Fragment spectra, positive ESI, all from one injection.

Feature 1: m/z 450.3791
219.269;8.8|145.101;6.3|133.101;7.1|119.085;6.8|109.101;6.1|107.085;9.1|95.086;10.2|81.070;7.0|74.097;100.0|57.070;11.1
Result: Small ions: 119.085 C9H11+, 109.101 C8H13+, 107.085 C8H11+, 95.086 C7H11+, 81.070 C6H9+. Tentative formulas, best first: C24H52NO6+ 0.32. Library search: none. RT = 5.7 min

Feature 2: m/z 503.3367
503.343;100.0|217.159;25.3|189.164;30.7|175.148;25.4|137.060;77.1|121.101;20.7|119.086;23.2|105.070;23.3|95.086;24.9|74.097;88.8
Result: Small ions: 119.086 C9H11+, 105.070 C8H9+, 95.086 C7H11+. No formula scored well. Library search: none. RT = 6.0 min

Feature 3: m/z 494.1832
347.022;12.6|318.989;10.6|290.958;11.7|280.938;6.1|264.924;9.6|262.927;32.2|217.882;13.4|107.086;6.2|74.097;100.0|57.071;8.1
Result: Small ions: 107.086 C8H11+. No formula scored well. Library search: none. RT = 5.4 min

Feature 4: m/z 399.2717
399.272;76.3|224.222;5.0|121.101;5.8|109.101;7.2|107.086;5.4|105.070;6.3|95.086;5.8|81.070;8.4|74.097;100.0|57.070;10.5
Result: Tentative composition C20H40NaO6+. This ion alone may not settle the call. Much of the strong signal is not assigned to this ion. RT = 5.7 min

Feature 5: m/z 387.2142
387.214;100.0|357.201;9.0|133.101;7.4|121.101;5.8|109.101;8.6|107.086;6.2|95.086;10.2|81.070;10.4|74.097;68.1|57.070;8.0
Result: Tentative composition C21H32NaO5+. This ion alone may not settle the call. RT = 5.8 min

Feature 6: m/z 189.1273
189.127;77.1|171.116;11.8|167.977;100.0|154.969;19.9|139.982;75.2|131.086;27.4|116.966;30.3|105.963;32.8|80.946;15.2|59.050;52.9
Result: Tentative composition C13H17O+. Much of the strong signal is not assigned to this ion. RT = 5.9 min

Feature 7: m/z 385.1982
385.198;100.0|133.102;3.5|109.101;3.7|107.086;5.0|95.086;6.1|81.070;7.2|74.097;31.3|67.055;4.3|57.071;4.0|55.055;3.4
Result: Tentative composition C21H30NaO5+. (p = 0.60). RT = 5.6 min.
Annotated peaks: 55.055 C4H7+ | 57.071 C4H9+ | 67.055 C5H7+ | 81.070 C6H9+ | 95.086 C7H11+ | 107.086 C8H11+ | 109.101 C8H13+ | 385.198 precursor

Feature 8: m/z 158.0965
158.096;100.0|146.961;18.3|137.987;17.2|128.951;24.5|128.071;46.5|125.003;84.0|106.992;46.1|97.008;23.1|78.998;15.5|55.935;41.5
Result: No formula scored well. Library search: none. RT = 5.5 min

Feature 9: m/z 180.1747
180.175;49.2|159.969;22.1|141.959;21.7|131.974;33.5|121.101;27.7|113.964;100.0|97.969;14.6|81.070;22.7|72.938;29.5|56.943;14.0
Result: Tentative composition C12H22N+. Much of the strong signal is not assigned to this ion. RT = 5.5 min

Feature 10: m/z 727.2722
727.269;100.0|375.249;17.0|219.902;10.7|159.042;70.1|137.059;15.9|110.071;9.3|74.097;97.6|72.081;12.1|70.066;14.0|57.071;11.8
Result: Small ions: 110.071 C5H8N3+, 72.081 C4H10N+. No formula scored well. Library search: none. RT = 5.9 min

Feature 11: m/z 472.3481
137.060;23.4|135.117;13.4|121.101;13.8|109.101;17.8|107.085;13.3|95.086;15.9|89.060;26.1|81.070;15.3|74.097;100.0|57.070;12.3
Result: Ion formula C22H50NO9+; adduct and structure open. Class: Organooxygen compounds. A better scan would help confirm this. (p = 0.97). RT = 5.9 min.
Annotated peaks: 57.070 C4H9+ | 81.070 C6H9+ | 89.060 C4H9O2+ | 95.086 C7H11+ | 107.085 C8H11+ | 109.101 C8H13+ | 137.060 C8H9O2+

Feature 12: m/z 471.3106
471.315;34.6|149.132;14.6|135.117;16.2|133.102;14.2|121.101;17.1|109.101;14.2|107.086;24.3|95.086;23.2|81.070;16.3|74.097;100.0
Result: Tentative composition C29H43O5+. This spectrum alone may not be enough to confirm it. (p = 0.70). RT = 5.7 min.
Annotated peaks: 81.070 C6H9+ | 95.086 C7H11+ | 107.086 C8H11+ | 109.101 C8H13+ | 149.132 C11H17+ | 471.315 precursor

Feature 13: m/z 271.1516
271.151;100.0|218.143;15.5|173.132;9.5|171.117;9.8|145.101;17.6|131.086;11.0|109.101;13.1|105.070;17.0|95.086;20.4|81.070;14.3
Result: Likely formula C12H24O5 ([M+Na]+, ion C12H24NaO5+). This ion alone may not settle the call. (p = 0.77). RT = 5.7 min.
Annotated peaks: 81.070 C6H9+ | 95.086 C7H11+ | 105.070 C8H9+ | 109.101 C8H13+ | 131.086 C10H11+ | 271.151 precursor

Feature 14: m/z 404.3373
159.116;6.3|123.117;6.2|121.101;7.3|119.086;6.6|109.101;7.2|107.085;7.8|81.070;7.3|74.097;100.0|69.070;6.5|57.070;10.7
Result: Tentative composition C22H46NO5+. (p = 0.73). RT = 5.7 min.
Annotated peaks: 57.070 C4H9+ | 69.070 C5H9+ | 74.097 C4H12N+ | 81.070 C6H9+ | 107.085 C8H11+ | 109.101 C8H13+ | 119.086 C9H11+

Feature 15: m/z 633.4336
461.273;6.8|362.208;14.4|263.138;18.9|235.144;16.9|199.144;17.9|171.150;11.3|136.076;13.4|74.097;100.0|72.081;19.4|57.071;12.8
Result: Small ions: 171.150 C9H19N2O+, 136.076 C8H10NO+. No formula scored well. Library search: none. RT = 5.8 min

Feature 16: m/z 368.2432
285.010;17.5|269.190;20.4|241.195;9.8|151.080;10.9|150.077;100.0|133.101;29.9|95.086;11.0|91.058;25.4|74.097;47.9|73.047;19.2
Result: Tentative composition C20H34NO5+. RT = 5.6 min

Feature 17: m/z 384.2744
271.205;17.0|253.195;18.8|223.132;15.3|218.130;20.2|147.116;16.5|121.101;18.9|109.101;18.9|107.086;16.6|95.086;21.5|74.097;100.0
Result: Tentative composition C21H38NO5+. (p = 0.87). RT = 6.0 min.
Annotated peaks: 74.097 C4H12N+ | 95.086 C7H11+ | 107.086 C8H11+ | 109.101 C8H13+ | 223.132 C13H19O3+ | 253.195 C19H25+ | 271.205 C19H27O+

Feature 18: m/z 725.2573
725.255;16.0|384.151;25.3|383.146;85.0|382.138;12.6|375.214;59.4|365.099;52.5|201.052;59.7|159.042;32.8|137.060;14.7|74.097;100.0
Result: No formula scored well. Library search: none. RT = 6.1 min

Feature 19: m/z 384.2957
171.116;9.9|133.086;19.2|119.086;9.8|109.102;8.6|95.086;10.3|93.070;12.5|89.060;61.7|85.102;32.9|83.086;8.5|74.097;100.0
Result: Ion formula C18H42NO7+; adduct and structure open. A better scan would help confirm this. (p = 0.96). RT = 5.8 min.
Annotated peaks: 83.086 C6H11+ | 85.102 C6H13+ | 89.060 C4H9O2+ | 93.070 C7H9+ | 95.086 C7H11+ | 109.102 C8H13+ | 119.086 C9H11+ | 171.116 C13H15+

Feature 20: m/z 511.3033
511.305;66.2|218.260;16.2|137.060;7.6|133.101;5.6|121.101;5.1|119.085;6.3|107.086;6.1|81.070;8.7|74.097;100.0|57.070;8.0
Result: Small ions: 137.060 C8H9O2+, 119.085 C9H11+, 107.086 C8H11+, 81.070 C6H9+. No formula scored well. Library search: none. RT = 5.7 min

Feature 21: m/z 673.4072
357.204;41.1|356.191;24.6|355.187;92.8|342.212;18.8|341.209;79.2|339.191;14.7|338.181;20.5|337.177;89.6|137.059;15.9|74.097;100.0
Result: Tentative composition C40H58NaO7+. RT = 5.9 min

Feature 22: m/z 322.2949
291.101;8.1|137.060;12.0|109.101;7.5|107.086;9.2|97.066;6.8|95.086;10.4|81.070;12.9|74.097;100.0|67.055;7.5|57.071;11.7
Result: Small ions: 109.101 C8H13+, 107.086 C8H11+, 95.086 C7H11+, 81.070 C6H9+, 74.097 C4H12N+. No formula scored well. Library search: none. RT = 5.5 min

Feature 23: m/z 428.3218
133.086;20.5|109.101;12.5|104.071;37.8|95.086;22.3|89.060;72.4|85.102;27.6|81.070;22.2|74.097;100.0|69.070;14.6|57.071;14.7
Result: Ion formula C20H46NO8+; adduct and structure open. Class: Organooxygen compounds. A better scan would help confirm this. (p = 0.95). RT = 5.8 min.
Annotated peaks: 57.071 C4H9+ | 69.070 C5H9+ | 81.070 C6H9+ | 85.102 C6H13+ | 89.060 C4H9O2+ | 95.086 C7H11+ | 109.101 C8H13+

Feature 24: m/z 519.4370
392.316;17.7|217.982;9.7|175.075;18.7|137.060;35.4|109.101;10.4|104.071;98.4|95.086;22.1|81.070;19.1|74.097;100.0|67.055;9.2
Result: Small ions: 137.060 C8H9O2+, 109.101 C8H13+, 104.071 C4H10NO2+, 95.086 C7H11+, 81.070 C6H9+, 67.055 C5H7+. No formula scored well. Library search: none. RT = 5.8 min

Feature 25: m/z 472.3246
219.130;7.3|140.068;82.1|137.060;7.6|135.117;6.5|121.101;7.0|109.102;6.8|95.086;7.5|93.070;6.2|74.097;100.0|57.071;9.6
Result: Small ions: 109.102 C8H13+, 95.086 C7H11+, 93.070 C7H9+. No formula scored well. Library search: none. RT = 5.5 min

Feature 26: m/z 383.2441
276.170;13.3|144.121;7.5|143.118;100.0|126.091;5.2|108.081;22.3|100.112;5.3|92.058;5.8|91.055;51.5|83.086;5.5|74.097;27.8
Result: Likely 1-benzyl-3-[6-(benzylcarbamoylamino)hexyl]urea, O=C(NCCCCCCNC(=O)NCc1ccccc1)NCc1ccccc1 (C22H30N4O2, [M+H]+). Class: Benzene and substituted derivatives. (p = 0.71). RT = 6.1 min.
Annotated peaks: 74.097 C4H12N+ | 83.086 C6H11+ | 91.055 C7H7+ benzyl/tropylium | 100.112 C6H14N+ | 108.081 C7H10N+ from *NCc1ccccc1 | 126.091 C7H12NO+ | 143.118 C7H15N2O+
Chance of each structure for C22H30N4O2 [M+H]+: 71% 1-benzyl-3-[6-(benzylcarbamoylamino)hexyl]urea, O=C(NCCCCCCNC(=O)NCc1ccccc1)NCc1ccccc1 | 29% something else

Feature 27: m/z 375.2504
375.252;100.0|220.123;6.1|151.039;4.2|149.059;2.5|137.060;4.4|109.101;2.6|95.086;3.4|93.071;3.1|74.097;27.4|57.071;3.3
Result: Tentative composition C21H36NaO4+. This spectrum alone may not be enough to confirm it. RT = 5.9 min

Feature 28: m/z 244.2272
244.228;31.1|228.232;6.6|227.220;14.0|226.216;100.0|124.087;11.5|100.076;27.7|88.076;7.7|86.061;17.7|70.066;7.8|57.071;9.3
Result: Likely formula C14H29NO2 ([M+H]+, ion C14H30NO2+). (p = 0.90). RT = 5.7 min.
Annotated peaks: 57.071 C4H9+ | 70.066 C4H8N+ | 86.061 C4H8NO+ | 88.076 C4H10NO+ | 100.076 C5H10NO+ | 226.216 C14H28NO+ (H2O lost) | 244.228 precursor

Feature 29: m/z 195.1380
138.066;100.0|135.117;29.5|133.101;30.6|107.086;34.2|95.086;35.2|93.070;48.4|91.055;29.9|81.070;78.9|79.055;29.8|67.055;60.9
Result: Small ions: 138.066 C6H8N3O+, 107.086 C8H11+, 93.070 C7H9+, 91.055 C7H7+, 81.070 C6H9+, 79.055 C6H7+. No formula scored well. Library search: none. RT = 5.6 min

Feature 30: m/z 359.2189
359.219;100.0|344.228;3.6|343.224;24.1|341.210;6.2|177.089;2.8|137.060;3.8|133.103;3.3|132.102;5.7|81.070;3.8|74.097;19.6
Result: Likely formula C20H32O4 ([M+Na]+, ion C20H32NaO4+). RT = 5.5 min

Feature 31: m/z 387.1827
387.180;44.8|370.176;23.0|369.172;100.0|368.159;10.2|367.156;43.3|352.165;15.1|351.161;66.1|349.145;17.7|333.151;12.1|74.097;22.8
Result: Precursor loses H2O to 369.172, 2 H2O to 351.161, 3 H2O to 333.151. Tentative formulas, best first: C20H24FN4O3+ 0.98. Top candidate: [M+H]+ of C20H23FN4O3. If C20H24FN4O3+: main product ions: 369.172 C20H22FN4O2+, 351.161 C20H20FN4O+, 333.151 C20H18FN4+, 74.097 C4H12N+. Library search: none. RT = 5.5 min

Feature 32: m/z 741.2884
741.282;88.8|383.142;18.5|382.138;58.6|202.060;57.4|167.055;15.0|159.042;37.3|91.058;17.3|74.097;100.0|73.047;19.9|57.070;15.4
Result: No formula scored well. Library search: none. RT = 5.6 min

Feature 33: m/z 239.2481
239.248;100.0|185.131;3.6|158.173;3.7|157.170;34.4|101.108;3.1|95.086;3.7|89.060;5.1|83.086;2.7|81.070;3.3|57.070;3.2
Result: Tentative composition C15H31N2+. (p = 0.60). RT = 5.8 min.
Annotated peaks: 57.070 C4H9+ | 81.070 C6H9+ | 83.086 C6H11+ | 95.086 C7H11+ | 101.108 C5H13N2+ | 157.170 C9H21N2+ (C6H10 lost) | 239.248 precursor
Chance of each structure for C15H30N2 [M+H]+: 21% Bis(4-amino-3-methylcyclohexyl)methane, CC1CC(CC2CCC(N)C(C)C2)CCC1N | 79% something else

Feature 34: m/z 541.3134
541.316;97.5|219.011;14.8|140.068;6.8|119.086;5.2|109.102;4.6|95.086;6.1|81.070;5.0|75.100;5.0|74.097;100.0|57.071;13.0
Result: Tentative composition C30H46NaO7+. Much of the strong signal is not assigned to this ion. RT = 5.6 min

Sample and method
Source given for the study: environmental samples
Instrument: Q Exactive HF
Preparation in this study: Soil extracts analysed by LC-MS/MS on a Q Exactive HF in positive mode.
Sample: material: forest soil; setting: forest; method: positive mode LC-MS/MS, Q Exactive HF
Study: Tuebingen Forest Soil Meta-Metabolome
Keywords: Soil, Meta-Metabolome
Repository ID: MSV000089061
